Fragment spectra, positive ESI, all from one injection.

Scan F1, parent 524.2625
137.0599|0.084 (C8H9O2+)
231.1752|0.043 (C16H23O+)
249.1850|0.101 (C16H25O2+)
277.1799|1.000 (C17H25O3+)
295.1898|0.124 (C17H27O4+)
351.2166|0.803 (C20H31O5+)
383.2430|0.728 (C21H35O6+)
492.2351|0.077 (C22H39NO9P+)
Call: Ion formula probably C23H43NO10P+. This ion alone may not settle the call. Confidence 0.58. RT 6.1 min.

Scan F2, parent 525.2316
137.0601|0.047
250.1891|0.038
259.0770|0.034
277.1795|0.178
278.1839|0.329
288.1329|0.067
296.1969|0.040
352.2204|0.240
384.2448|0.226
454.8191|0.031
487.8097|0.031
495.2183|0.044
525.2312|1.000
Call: Ion formula probably C24H38NaO11+. This scan alone may not settle the call. RT 6.1 min.

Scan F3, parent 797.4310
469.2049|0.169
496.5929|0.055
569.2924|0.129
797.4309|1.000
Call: Ion formula probably C41H65O15+. This scan alone may not settle the call. RT 6.2 min.

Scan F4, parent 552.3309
104.1074|0.421 (C5H14NO+)
184.0735|1.000 (C5H15NO4P+)
452.2397|0.054 (C20H39NO8P+)
534.3188|0.048 (C26H49NO8P+)
552.3310|0.107 (C26H51NO9P+ precursor)
Call: Tentatively the lipid LPC 18:2;O2 (C26H50NO9P, [M+H]+). Confidence 0.90. RT 6.2 min.

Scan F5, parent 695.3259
52.9964|0.009
191.8837|0.014
227.1279|0.013 (C12H19O4+)
249.1083|0.032
467.1892|0.106 (C21H32NaO10+)
469.2039|0.173 (C21H34NaO10+)
533.2750|0.015
695.3244|1.000 (C33H52NaO14+ precursor)
Call: Ion formula probably C33H52NaO14+. Confidence 0.52. RT 6.2 min.

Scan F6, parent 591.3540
81.0706|0.286 (C6H9+)
119.0859|0.205 (C9H11+)
133.1013|0.402 (C10H13+)
147.1169|0.203 (C11H15+)
151.1119|0.195 (C10H15O+)
161.0961|0.259 (C11H13O+)
179.1071|0.170 (C11H15O2+)
189.0907|0.172 (C12H13O2+)
225.1128|0.298 (C12H17O4+)
275.2010|1.000 (C18H27O2+)
299.1493|0.467 (C15H23O6+)
349.2368|0.324 (C21H33O4+)
573.3455|0.196 (C33H49O8+)
591.3612|0.294
Call: Ion formula probably C33H51O9+. Confidence 0.57. RT 6.2 min.

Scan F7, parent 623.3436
81.0342|0.468 (C5H5O+)
81.0705|0.270 (C6H9+)
93.0704|0.161 (C7H9+)
111.0445|0.149 (C6H7O2+)
121.1015|0.149 (C9H13+)
127.0392|0.157 (C6H7O3+)
149.1325|0.271 (C11H17+)
193.1223|0.508 (C12H17O2+)
195.1381|0.185 (C12H19O2+)
211.1328|0.663 (C12H19O3+)
269.1746|0.175 (C15H25O4+)
461.2906|0.223 (C27H41O6+)
479.3005|0.188 (C27H43O7+)
623.3444|1.000 (C33H51O11+ precursor)
Call: Ion formula probably C33H51O11+. Confidence 0.78. RT 6.2 min.

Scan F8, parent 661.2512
133.0858|0.040 (C6H13O3+)
335.2449|0.049
335.2784|0.058
559.2208|0.103 (C29H35O11+)
587.2151|0.055 (C30H35O12+)
619.2411|1.000 (C31H39O13+)
661.2530|0.507 (C33H41O14+ precursor)
Call: Ion formula probably C33H41O14+. This scan alone may not settle the call. Confidence 0.57. RT 6.3 min.

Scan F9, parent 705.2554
139.0390|0.058 (C7H7O3+)
153.0547|0.351 (C8H9O3+)
163.0391|0.085 (C9H7O3+)
179.0705|0.084 (C10H11O3+)
253.1435|0.150 (C14H21O4+)
283.0606|0.047 (C16H11O5+)
293.1375|0.046 (C16H21O5+)
297.0764|0.214 (C17H13O5+)
301.0709|0.179 (C16H13O6+)
315.0865|1.000 (C17H15O6+)
327.0867|0.050 (C18H15O6+)
341.1018|0.074 (C19H17O6+)
415.1754|0.172 (C23H27O7+)
435.1063|0.043 (C24H19O8+)
Call: Ion formula probably C38H41O13+. Confidence 0.58. RT 6.5 min.

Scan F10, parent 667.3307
63.9610|0.018
97.1110|0.014
97.1174|0.018
198.8655|0.015
439.1947|0.104 (C20H32NaO9+)
469.2054|0.174
667.3302|1.000 (C32H52NaO13+ precursor)
Call: The ion is C32H52NaO13+. This scan alone may not settle the call. Confidence 0.93. RT 6.5 min.

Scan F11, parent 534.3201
86.0970|0.059 (C5H12N+)
104.1075|0.820 (C5H14NO+)
184.0735|1.000 (C5H15NO4P+)
498.2993|0.092 (C26H45NO6P+)
516.3088|0.366 (C26H47NO7P+)
Call: Likely the lipid PC 18:2 (C26H48NO8P, [M+H]+). Confidence 0.87. RT 6.5 min.

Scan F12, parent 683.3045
128.0406|0.068
205.0468|0.420 (C9H10NaO4+)
229.8189|0.082
426.4674|0.076
683.3054|1.000 (C35H48NaO12+ precursor)
Call: Ion formula probably C35H48NaO12+. Likely class: Prenol lipids. Confidence 0.86. RT 6.5 min.

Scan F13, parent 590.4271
57.0707|0.160 (C4H9+)
71.0863|0.268 (C5H11+)
85.1018|0.197 (C6H13+)
87.0448|0.145 (C4H7O2+)
89.0603|1.000
121.0651|0.086 (C8H9O+)
133.0860|0.915
147.0808|0.076 (C10H11O+)
165.0911|0.259 (C10H13O2+)
177.1124|0.309
209.1171|0.111 (C12H17O3+)
247.2046|0.310
291.2326|0.442 (C19H31O2+)
573.4012|0.210 (C31H57O9+)
Call: [M+NH4]+ of C31H56O9; a weak lead is CCCCCCCCCc1ccc(OCCOCCOCCOCCOCCOCCOCCOCCO)cc1 or something close to it. Likely class: Phenol ethers. Confidence 0.53. RT 6.8 min.
Candidates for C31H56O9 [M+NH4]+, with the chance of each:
  CCCCCCCCCc1ccc(OCCOCCOCCOCCOCCOCCOCCOCCO)cc1: 42%
  CCCCCCC(C)(C)c1ccc(OCCOCCOCCOCCOCCOCCOCCOCCO)cc1: 7%
  CCC(C)CCC(CC)c1ccc(OCCOCCOCCOCCOCCOCCOCCOCCO)cc1: 3%
  something else: 48%

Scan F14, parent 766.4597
81.0340|0.081 (C5H5O+)
175.1122|0.040 (C12H15O+)
193.1224|0.226 (C12H17O2+)
211.1330|0.181 (C12H19O3+)
267.1592|1.000 (C15H23O4+)
285.1698|0.167 (C15H25O5+)
367.2282|0.107 (C24H31O3+)
385.2381|0.110 (C24H33O4+)
433.2593|0.122
441.2653|0.048
459.2745|0.562
477.2854|0.403
Call: Likely formula C37H64O15 ([M+NH4]+, ion C37H68NO15+). This ion alone may not settle the call. Confidence 0.72. RT 6.9 min.

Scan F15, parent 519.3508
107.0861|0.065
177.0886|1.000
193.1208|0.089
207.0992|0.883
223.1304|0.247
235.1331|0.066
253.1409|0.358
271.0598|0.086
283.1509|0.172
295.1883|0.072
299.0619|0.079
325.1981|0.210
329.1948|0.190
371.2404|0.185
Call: By mass alone: 107.0861 C8H11+. No confident formula. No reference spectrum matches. RT 6.9 min.

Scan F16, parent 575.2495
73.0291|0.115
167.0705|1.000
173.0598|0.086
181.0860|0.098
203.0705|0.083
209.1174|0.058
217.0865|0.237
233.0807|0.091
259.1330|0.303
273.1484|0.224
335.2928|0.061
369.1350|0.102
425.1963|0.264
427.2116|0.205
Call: By mass alone: 73.0291 C3H5O2+. No confident formula. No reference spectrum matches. RT 6.9 min.

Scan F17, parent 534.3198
86.0971|0.081 (C5H12N+)
104.1075|0.987 (C5H14NO+)
184.0735|1.000 (C5H15NO4P+)
516.3128|0.101
534.3197|0.449 (C26H49NO8P+ precursor)
Call: Likely the lipid PC 18:2 (C26H48NO8P, [M+H]+). Confidence 0.88. RT 6.9 min.

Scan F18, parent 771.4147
193.1226|0.012 (C12H17O2+)
251.1256|0.014 (C12H20NaO4+)
267.1589|0.013 (C15H23O4+)
325.1983|0.017 (C16H30NaO5+)
469.2052|0.149 (C21H34NaO10+)
543.2782|0.180
697.3412|0.045 (C33H54NaO14+)
771.4140|1.000 (C37H64NaO15+ precursor)
Call: Likely formula C37H64O15 ([M+Na]+, ion C37H64NaO15+). Confidence 0.77. RT 7.0 min.

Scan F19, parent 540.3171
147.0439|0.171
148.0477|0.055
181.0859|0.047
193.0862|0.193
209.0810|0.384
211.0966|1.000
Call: Tentative formulas, best first: C28H46NO9+, score 0.84. Assuming C28H46NO9+: fragment formulas: 211.0966 C11H15O4+, 209.0810 C11H13O4+, 193.0862 C11H13O3+, 181.0859 C10H13O3+, 147.0439 C9H7O2+. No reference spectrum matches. RT 7.1 min.

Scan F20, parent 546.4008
57.0707|0.124 (C4H9+)
71.0862|0.315 (C5H11+)
85.1019|0.224 (C6H13+)
89.0603|1.000
121.0651|0.194 (C8H9O+)
133.0861|0.938
165.0913|0.255 (C10H13O2+)
177.1121|0.322
209.1179|0.150 (C12H17O3+)
247.2058|0.248 (C17H27O+)
291.2318|0.496 (C19H31O2+)
335.2579|0.114
403.2327|0.292 (C20H35O8+)
529.3729|0.322 (C29H53O8+)
Call: [M+NH4]+ of C29H52O8; a weak lead is CCCCCCCCCc1ccc(OCCOCCOCCOCCOCCOCCOCCO)cc1 or something close to it. Likely class: Benzene and substituted derivatives. Confidence 0.52. RT 7.3 min.
Candidates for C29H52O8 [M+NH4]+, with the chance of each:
  CCCCCCCCCc1ccc(OCCOCCOCCOCCOCCOCCOCCO)cc1: 22%
  CCCCCCC(C)(C)c1ccc(OCCOCCOCCOCCOCCOCCOCCO)cc1: 18%
  something else: 60%

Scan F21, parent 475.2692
81.0339|0.077 (C5H5O+)
135.1171|0.131 (C10H15+)
163.1119|0.256 (C11H15O+)
167.0698|0.073 (C9H11O3+)
177.0876|0.088
181.1221|0.077 (C11H17O2+)
193.1226|0.184 (C12H17O2+)
227.1277|0.705 (C12H19O4+)
369.1332|0.083
383.2212|0.252 (C24H31O4+)
401.1591|0.153
401.2332|0.094 (C24H33O5+)
457.2585|0.219 (C27H37O6+)
475.2677|1.000 (C27H39O7+ precursor)
Call: Ion formula probably C27H39O7+. Confidence 0.65. RT 7.3 min.

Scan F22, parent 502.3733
57.0706|0.134 (C4H9+)
71.0862|0.426 (C5H11+)
85.1017|0.281 (C6H13+)
89.0602|1.000
121.0651|0.255 (C8H9O+)
133.0861|0.839
165.0913|0.441 (C10H13O2+)
177.1123|0.307
209.1167|0.210 (C12H17O3+)
247.2060|0.272 (C17H27O+)
271.1548|0.093 (C14H23O5+)
291.2319|0.520
359.2065|0.637 (C18H31O7+)
485.3470|0.376 (C27H49O7+)
Call: [M+NH4]+ of C27H48O7; a weak lead is CCCCCCCCCc1ccc(OCCOCCOCCOCCOCCOCCO)cc1 or something close to it. Likely class: Benzene and substituted derivatives. Confidence 0.51. RT 7.4 min.
Candidates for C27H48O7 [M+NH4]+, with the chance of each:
  CCCCCCC(C)(C)c1ccc(OCCOCCOCCOCCOCCOCCO)cc1: 21%
  CCCCCCCCCc1ccc(OCCOCCOCCOCCOCCOCCO)cc1: 14%
  something else: 65%

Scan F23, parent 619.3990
95.0861|0.135 (C7H11+)
147.0442|1.000 (C9H7O2+)
165.0548|0.791 (C9H9O3+)
175.1485|0.192 (C13H19+)
177.1641|0.263 (C13H21+)
189.1638|0.375 (C14H21+)
191.1801|0.144 (C14H23+)
201.1640|0.427 (C15H21+)
203.1797|0.724 (C15H23+)
215.1796|0.153 (C16H23+)
261.1849|0.146 (C17H25O2+)
391.3368|0.216 (C29H43+)
409.3466|0.281 (C29H45O+)
437.3413|0.657 (C30H45O2+)
Call: [M+H]+ of C39H54O6; a weak lead is 3-O-cis-Coumaroylmaslinic acid, CC1(C)CCC2(C(=O)O)CCC3(C)C(=CCC4C5(C)CC(O)C(OC(=O)C=Cc6ccc(O)cc6)C(C)(C)C5CCC43C)C2C1 or something close to it. Likely class: Prenol lipids. Confidence 0.52. RT 7.4 min.
Candidates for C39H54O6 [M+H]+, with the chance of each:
  3-O-cis-Coumaroylmaslinic acid, CC1(C)CCC2(C(=O)O)CCC3(C)C(=CCC4C5(C)CC(O)C(OC(=O)C=Cc6ccc(O)cc6)C(C)(C)C5CCC43C)C2C1: 17%
  CC1CCC2(C(=O)O)CCC3(C)C(=CCC4C5(C)CC(O)C(OC(=O)C=Cc6ccc(O)cc6)C(C)(C)C5CCC43C)C2C1C: 9%
  something else: 74%

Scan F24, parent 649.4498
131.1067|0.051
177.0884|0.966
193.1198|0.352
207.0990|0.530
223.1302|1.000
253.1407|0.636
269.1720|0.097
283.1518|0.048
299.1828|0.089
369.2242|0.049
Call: Tentative formulas, best first: C32H66NaO11+, score 0.13. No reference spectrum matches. RT 7.5 min.

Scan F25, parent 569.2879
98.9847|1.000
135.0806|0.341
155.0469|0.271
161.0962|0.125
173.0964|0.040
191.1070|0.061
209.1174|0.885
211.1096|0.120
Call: By mass alone: 135.0806 C9H11O+. Tentative formulas, best first: C29H46O9P+, score 0.46. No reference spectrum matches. RT 7.6 min.

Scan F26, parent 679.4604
177.0884|0.830
193.1198|0.317
207.0990|0.494
223.1303|1.000
253.1408|0.659
269.1719|0.112 (C13H26NaO4+)
283.1506|0.057
299.1825|0.132 (C14H28NaO5+)
339.2147|0.042
369.2239|0.052
Call: Likely PPG (11), CC(O)COC(C)COC(C)COC(C)COC(C)COC(C)COC(C)COC(C)COC(C)COC(C)COC(C)CO (C33H68O12, [M+Na]+). Likely class: Organooxygen compounds. This ion alone may not settle the call. Confidence 0.79. RT 7.6 min.

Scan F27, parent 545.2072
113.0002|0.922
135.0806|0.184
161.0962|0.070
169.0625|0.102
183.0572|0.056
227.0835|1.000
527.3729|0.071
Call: Tentative formulas, best first: C25H39O9P2+, score 0.08. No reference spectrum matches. RT 7.7 min.

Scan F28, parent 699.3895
107.0496|0.106 (C7H7O+)
133.0650|0.564 (C9H9O+)
135.0806|1.000 (C9H11O+)
147.0807|0.070 (C10H11O+)
151.0755|0.041 (C9H11O2+)
173.0963|0.219 (C12H13O+)
175.1124|0.046 (C12H15O+)
191.1066|0.093 (C12H15O2+)
209.1175|0.061 (C12H17O3+)
325.1800|0.431 (C21H25O3+)
327.1957|0.042 (C21H27O3+)
457.2375|0.127 (C30H33O4+)
Call: [M+H]+ of C43H54O8; a weak lead is CCCCOCC(O)COc1ccc(C(C)(C)c2ccc(OCC(O)COc3ccc(C(C)(C)c4ccc(OCC5CO5)cc4)cc3)cc2)cc1 or something close to it. Likely class: Benzene and substituted derivatives. Confidence 0.52. RT 7.7 min.
Candidates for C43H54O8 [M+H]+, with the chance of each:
  CCCCOCC(O)COc1ccc(C(C)(C)c2ccc(OCC(O)COc3ccc(C(C)(C)c4ccc(OCC5CO5)cc4)cc3)cc2)cc1: 40%
  CC(C)COCC(O)COc1ccc(C(C)(C)c2ccc(OCC(O)COc3ccc(C(C)(C)c4ccc(OCC5CO5)cc4)cc3)cc2)cc1: 12%
  something else: 48%

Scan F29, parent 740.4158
56.0503|0.127 (C3H6N+)
98.0605|0.084 (C5H8NO+)
131.1068|0.058 (C7H15O2+)
135.0806|0.923 (C9H11O+)
161.0961|0.086 (C11H13O+)
173.0965|0.213 (C12H13O+)
191.1065|0.082 (C12H15O2+)
232.1334|0.205 (C14H18NO2+)
265.1801|0.345 (C16H25O3+)
325.1802|0.280 (C21H25O3+)
419.2218|0.080 (C27H31O4+)
516.2747|0.172 (C32H38NO5+)
599.5037|0.080
740.4156|1.000 (C45H58NO8+ precursor)
Call: Ion formula probably C45H58NO8+. Confidence 0.59. RT 7.7 min.

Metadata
Source: Quercus velutina
Instrument: Orbitrap Fusion
Sample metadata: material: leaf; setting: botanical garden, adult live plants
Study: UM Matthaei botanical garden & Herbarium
Keywords: Plant peptides
Accession: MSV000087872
